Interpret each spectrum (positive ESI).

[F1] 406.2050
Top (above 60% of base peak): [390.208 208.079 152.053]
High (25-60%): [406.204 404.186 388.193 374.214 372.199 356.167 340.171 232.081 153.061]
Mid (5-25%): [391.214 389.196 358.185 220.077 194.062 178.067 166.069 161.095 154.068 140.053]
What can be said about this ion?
Formula candidates: C22H32NO4S+ 0.50. Precursor loses H2O to 388.193. RT 214 s.

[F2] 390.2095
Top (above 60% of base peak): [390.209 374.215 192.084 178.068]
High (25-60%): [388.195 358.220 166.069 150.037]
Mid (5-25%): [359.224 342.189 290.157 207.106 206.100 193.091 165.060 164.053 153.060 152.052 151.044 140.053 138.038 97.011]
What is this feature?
Formula candidates: C22H32NO3S+ 0.50. RT 214 s.

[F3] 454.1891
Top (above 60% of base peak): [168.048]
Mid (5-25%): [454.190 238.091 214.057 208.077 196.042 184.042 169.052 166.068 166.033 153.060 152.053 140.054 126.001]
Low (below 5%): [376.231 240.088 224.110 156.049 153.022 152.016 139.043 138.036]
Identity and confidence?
Formula candidates: C22H32NO7S+ 0.32. RT 214 s.

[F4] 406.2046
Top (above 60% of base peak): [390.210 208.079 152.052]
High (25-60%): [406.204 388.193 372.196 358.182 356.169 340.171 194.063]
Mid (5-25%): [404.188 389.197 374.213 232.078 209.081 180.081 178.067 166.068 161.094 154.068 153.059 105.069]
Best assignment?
Formula candidates: C22H32NO4S+ 0.82. Top candidate: [M+H]+ of C22H31NO4S. Assuming C22H32NO4S+: peaks explained: 388.193 C22H30NO3S+, 358.182 C21H28NO2S+, 356.169 C21H26NO2S+, 340.171 C21H26NOS+, 232.078 C13H14NOS+, 208.079 C11H14NOS+, 194.063 C10H12NOS+, 180.081 C13H10N+, 154.068 C8H12NS+, 105.069 C8H9+. Precursor loses H2O to 388.193. RT 215 s.

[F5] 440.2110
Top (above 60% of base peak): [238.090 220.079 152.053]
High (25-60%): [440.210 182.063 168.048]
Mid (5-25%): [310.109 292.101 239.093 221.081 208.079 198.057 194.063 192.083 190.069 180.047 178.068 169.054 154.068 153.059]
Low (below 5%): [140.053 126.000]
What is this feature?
Formula candidates: C22H34NO6S+ 0.53. Assuming C22H34NO6S+: assigned ions: 310.109 C15H20NO4S+, 292.101 C15H18NO3S+, 238.090 C12H16NO2S+, 220.079 C12H14NOS+, 208.079 C11H14NOS+, 198.057 C9H12NO2S+, 194.063 C10H12NOS+, 192.083 C11H14NS+, 190.069 C11H12NS+, 182.063 C9H12NOS+, 180.047 C9H10NOS+, 168.048 C8H10NOS+, 154.068 C8H12NS+, 126.000 C5H4NOS+. RT 223 s.

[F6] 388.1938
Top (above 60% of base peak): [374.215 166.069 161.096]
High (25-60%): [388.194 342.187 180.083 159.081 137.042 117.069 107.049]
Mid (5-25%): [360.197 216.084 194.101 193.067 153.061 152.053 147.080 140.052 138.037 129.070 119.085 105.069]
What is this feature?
Precursor loses CO to 360.197, CH2O2 to 342.187. Low-mass fragments fit 129.070 C10H9+, 119.085 C9H11+, 117.069 C9H9+, 105.069 C8H9+. RT 223 s.

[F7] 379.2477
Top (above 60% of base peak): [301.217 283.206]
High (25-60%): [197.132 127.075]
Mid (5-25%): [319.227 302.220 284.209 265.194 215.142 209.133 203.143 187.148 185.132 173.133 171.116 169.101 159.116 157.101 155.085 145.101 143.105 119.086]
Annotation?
Likely formula C22H34O5 ([M+H]+, ion C22H35O5+). RT 225 s.
Peaks:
119.086: C9H11+
127.075: C7H11O2+
143.105: C8H15O2+
145.101: C11H13+
155.085: C12H11+
157.101: C12H13+
159.116: C12H15+
169.101: C13H13+
171.116: C13H15+
173.133: C13H17+
185.132: C14H17+
187.148: C14H19+
197.132: C15H17+
203.143: C14H19O+
215.142: C15H19O+
265.194: C20H25+
283.206: C20H27O+ loss of C2H8O4
301.217: C20H29O2+ loss of C2H6O3
319.227: C20H31O3+ loss of C2H4O2

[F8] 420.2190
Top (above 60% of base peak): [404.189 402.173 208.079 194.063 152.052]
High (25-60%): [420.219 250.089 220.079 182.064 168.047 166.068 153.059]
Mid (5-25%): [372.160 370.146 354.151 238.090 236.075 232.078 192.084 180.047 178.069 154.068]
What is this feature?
Formula candidates: C23H34NO4S+ 0.20. RT 227 s.

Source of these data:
Organism or sample type: Cyanobacteria
MS platform: maXis
Study: Cyanobacteria Plate 32 33 34
